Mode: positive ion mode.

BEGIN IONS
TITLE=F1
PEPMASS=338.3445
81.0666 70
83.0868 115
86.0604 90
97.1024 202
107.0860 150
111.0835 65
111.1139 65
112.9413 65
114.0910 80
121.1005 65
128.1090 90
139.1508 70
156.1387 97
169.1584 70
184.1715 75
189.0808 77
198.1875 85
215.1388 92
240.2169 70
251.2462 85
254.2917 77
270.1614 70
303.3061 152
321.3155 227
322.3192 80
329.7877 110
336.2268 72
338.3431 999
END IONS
Losses from the precursor: H2O + NH3 to 303.3061. It comes off at 6.9 min.

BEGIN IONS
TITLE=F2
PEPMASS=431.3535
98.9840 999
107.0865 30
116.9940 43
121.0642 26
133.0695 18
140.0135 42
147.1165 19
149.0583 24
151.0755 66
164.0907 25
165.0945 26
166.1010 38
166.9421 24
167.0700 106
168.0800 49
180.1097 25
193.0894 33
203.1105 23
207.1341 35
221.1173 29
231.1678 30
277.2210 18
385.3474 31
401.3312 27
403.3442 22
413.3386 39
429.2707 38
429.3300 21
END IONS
Best ion formula, uncertain: C28H47O3+. A better scan would help confirm this. Some main peaks are unassigned, so the spectrum may be mixed. It comes off at 8.0 min.

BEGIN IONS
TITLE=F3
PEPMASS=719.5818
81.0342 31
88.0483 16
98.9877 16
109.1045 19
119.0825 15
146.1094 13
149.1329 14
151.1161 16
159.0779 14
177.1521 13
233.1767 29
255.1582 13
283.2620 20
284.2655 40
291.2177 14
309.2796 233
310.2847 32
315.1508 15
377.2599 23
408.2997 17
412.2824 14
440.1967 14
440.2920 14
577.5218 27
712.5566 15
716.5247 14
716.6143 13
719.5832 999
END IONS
No confident match or formula. It comes off at 8.0 min.

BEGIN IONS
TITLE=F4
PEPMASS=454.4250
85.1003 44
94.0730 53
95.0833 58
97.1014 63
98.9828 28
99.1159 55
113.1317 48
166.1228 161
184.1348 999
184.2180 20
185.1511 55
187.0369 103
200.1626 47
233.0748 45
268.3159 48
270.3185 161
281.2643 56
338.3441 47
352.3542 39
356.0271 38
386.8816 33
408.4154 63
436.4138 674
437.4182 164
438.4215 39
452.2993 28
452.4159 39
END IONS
The ion is C28H56NO3+. A better scan would help confirm this. It comes off at 7.3 min.

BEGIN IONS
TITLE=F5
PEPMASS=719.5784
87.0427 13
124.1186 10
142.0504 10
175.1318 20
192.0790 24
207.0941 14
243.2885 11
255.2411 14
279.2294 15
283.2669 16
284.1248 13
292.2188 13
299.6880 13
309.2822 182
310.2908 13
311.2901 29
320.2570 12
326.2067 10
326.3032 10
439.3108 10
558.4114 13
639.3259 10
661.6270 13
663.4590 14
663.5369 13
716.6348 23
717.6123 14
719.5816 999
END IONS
Unknown. It comes off at 8.0 min.

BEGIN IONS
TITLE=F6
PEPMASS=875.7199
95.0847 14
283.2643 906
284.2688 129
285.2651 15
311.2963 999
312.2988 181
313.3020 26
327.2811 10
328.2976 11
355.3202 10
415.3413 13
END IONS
Best ion formula, uncertain: C50H99O11+. It comes off at 7.0 min.

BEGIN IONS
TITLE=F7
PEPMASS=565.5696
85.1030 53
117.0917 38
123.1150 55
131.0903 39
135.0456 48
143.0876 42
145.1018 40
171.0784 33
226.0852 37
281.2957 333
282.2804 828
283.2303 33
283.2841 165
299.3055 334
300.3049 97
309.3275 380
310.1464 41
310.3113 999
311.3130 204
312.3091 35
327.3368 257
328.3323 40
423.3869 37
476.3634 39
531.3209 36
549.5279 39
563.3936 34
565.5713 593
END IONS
Ranked ion formulas (unconfirmed): C36H73N2O2+, score 0.14. It comes off at 8.1 min.

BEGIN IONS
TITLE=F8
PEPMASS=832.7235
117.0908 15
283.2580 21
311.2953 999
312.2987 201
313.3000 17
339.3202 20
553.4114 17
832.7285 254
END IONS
Best ion formula, uncertain: C48H98NO9+. (p = 0.52). It comes off at 7.7 min.
Structure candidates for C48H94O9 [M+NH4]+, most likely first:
- 44% CCCCCCCCCCCCCCCCCC(=O)OCCOCCOCCOCCOCCOCCOC(=O)CCCCCCCCCCCCCCCCC
- 56% none of these
Fragment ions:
- 311.2953 C20H39O2+
- 832.7285 C48H98NO9+ (precursor)

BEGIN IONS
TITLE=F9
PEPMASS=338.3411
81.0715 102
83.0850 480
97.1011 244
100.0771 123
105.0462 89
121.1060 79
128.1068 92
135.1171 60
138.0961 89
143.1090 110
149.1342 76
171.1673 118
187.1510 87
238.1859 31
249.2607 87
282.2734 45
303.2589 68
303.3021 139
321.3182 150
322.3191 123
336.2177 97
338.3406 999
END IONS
C22H44NO+; most likely C22H43NO as [M+H]+. No structure assigned. It comes off at 8.0 min.

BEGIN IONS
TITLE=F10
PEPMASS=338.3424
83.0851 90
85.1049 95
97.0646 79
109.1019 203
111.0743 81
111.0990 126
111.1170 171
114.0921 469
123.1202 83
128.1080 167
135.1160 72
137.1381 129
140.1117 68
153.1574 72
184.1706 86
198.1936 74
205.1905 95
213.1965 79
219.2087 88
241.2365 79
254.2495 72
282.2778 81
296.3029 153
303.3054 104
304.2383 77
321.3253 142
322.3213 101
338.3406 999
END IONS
Best ion formula, uncertain: C22H44NO+. It comes off at 7.5 min.

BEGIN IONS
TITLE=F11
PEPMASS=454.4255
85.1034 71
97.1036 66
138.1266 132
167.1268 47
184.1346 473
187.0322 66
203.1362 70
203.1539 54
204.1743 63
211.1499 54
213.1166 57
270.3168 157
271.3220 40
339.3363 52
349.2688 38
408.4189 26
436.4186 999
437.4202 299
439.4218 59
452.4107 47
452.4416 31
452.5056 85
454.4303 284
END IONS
The ion is C28H56NO3+. A better scan would help confirm this. It comes off at 7.4 min.

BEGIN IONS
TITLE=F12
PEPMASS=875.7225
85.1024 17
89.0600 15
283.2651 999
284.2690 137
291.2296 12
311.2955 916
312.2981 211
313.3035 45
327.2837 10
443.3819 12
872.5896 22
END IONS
Best ion formula, uncertain: C50H99O11+. It comes off at 7.0 min.

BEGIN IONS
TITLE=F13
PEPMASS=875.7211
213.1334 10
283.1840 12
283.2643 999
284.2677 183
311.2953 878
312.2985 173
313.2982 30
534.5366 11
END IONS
[M+H]+ of C50H98O11; a weak lead is CCCCCCCCCCCCCCCCCC(=O)OCCOCCOCCOCCOCCOCCOCCOCCOC(=O)CCCCCCCCCCCCCCC or something close to it. (p = 0.51). It comes off at 7.0 min.
Structure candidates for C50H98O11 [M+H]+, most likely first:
- 40% CCCCCCCCCCCCCCCCCC(=O)OCCOCCOCCOCCOCCOCCOCCOCCOC(=O)CCCCCCCCCCCCCCC
- 60% none of these
Fragment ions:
- 283.2643 C18H35O2+
- 311.2953 C20H39O2+

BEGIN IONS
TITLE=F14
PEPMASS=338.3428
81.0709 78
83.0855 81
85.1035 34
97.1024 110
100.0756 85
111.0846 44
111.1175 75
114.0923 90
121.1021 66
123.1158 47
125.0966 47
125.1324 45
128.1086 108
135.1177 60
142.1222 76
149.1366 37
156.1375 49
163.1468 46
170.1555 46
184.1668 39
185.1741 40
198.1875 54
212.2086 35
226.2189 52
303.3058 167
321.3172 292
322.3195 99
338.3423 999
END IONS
The ion is C22H44NO+. A better scan would help confirm this. It comes off at 7.5 min.

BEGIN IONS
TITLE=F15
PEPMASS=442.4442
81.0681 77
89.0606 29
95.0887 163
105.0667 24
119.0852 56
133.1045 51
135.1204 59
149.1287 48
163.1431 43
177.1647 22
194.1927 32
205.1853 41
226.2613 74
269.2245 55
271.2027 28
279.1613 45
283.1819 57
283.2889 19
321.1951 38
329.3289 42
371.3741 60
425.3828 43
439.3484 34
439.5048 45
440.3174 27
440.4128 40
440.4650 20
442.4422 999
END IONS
Unassigned. It comes off at 7.9 min.

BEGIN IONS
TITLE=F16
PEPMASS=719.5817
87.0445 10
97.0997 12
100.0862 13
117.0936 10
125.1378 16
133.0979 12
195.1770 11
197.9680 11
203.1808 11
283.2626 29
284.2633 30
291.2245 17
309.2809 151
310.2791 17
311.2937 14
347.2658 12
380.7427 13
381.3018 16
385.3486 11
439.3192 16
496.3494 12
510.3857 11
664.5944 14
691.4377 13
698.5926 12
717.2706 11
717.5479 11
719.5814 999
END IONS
Unassigned. It comes off at 8.0 min.

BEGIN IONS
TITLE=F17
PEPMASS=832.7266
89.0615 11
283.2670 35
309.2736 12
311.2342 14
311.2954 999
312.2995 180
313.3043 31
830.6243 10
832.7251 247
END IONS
Best ion formula, uncertain: C48H98NO9+. (p = 0.52). It comes off at 7.6 min.
Structure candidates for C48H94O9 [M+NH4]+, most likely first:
- 44% CCCCCCCCCCCCCCCCCC(=O)OCCOCCOCCOCCOCCOCCOC(=O)CCCCCCCCCCCCCCCCC
- 56% none of these
Fragment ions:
- 311.2954 C20H39O2+
- 832.7251 C48H98NO9+ (precursor)

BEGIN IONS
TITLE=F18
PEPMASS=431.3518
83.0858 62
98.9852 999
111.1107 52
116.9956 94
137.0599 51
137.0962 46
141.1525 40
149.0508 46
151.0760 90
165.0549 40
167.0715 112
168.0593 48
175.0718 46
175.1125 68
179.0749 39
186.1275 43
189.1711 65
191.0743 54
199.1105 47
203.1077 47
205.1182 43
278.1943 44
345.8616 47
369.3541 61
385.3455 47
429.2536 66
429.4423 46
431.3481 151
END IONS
Best ion formula, uncertain: C28H47O3+. Some main peaks are unassigned, so the spectrum may be mixed. It comes off at 8.1 min.

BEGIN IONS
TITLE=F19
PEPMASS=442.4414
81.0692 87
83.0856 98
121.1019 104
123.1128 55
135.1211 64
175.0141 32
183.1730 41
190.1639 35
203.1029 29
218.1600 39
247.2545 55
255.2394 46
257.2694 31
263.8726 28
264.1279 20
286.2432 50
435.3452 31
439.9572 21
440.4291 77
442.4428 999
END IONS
Best ion formula, uncertain: C31H56N+. It comes off at 8.0 min.

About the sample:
MS platform: maXis
This injection: run type: blank
Study: AMG 500 09202016
Accession: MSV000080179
